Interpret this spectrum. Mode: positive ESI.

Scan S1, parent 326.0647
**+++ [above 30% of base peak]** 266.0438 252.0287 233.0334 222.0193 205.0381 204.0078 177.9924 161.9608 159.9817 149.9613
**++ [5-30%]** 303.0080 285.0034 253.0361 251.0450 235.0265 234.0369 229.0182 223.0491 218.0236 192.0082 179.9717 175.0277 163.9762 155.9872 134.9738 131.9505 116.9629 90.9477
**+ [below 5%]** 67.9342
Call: Likely iron adduct ion: FeC10H22O8+. This scan alone may not settle the call. Estimated probability 0.83. RT = 1.6 min

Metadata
Organism or sample type: Elephas maximus
Acquired on: Q Exactive
Preparation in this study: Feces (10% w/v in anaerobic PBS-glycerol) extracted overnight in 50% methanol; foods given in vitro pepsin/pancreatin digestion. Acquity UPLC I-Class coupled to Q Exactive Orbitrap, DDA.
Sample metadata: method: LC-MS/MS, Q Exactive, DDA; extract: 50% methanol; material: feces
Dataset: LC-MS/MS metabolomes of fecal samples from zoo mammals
